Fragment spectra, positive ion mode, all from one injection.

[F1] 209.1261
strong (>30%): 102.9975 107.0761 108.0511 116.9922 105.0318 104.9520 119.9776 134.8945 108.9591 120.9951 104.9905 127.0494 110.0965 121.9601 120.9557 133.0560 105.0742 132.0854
Low-mass fragments fit 110.0965 C7H12N+. Observed at 2282 s.

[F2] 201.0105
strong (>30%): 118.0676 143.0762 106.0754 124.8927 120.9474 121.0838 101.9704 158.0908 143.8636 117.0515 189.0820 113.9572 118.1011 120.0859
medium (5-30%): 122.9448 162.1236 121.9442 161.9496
Unassigned. Observed at 2294 s.

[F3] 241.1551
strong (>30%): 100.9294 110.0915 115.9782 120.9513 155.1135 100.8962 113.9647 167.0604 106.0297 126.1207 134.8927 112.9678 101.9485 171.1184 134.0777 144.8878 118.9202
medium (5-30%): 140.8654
Tentative composition C12H21N2O3+. Some main peaks are unassigned, so the spectrum may be mixed. Observed at 2386 s.

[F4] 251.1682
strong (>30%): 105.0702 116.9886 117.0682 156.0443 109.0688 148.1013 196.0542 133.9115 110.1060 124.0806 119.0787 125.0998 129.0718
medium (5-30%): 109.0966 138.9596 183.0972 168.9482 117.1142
Unassigned. Observed at 1982 s.

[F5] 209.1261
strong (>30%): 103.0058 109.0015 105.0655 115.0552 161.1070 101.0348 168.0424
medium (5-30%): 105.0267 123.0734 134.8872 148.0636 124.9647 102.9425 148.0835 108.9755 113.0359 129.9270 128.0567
The ion at 105.0655 would be the monomer if this is a proton-bound dimer. Low-mass fragments fit 105.0655 C3H9N2O2+, 101.0348 C3H5N2O2+. Observed at 2296 s.

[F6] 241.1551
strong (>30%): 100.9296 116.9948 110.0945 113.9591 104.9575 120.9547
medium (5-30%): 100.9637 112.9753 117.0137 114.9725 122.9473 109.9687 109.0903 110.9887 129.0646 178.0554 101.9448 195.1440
Tentative composition C12H21N2O3+. Some main peaks are unassigned, so the spectrum may be mixed. Observed at 2338 s.

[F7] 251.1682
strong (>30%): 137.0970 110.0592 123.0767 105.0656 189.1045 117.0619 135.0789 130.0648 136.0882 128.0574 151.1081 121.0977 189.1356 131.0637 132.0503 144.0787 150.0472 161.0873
Unknown. Observed at 1992 s.

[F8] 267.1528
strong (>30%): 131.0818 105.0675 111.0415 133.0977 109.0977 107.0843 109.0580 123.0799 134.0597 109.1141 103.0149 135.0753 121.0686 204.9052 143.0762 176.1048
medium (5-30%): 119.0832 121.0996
Low-mass fragments fit 134.0597 C8H8NO+. Observed at 1973 s.

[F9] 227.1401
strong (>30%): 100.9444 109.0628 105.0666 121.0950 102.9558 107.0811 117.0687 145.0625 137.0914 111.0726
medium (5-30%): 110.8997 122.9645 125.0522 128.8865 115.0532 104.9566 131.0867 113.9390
Low-mass fragments fit 107.0811 C3H11N2O2+. Observed at 2276 s.

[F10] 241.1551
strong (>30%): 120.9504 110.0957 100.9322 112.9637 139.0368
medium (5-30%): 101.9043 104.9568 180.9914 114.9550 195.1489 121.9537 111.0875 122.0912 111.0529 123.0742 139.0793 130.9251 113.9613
Tentative composition C12H21N2O3+. Some main peaks are unassigned, so the spectrum may be mixed. Observed at 2356 s.

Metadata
Listed for the study as a whole: rat, mouse
Acquired on: 6530 QTOF/MS
Preparation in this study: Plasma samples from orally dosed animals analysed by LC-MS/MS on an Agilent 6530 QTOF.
Sample metadata: material: plasma; time: 1 h
Project: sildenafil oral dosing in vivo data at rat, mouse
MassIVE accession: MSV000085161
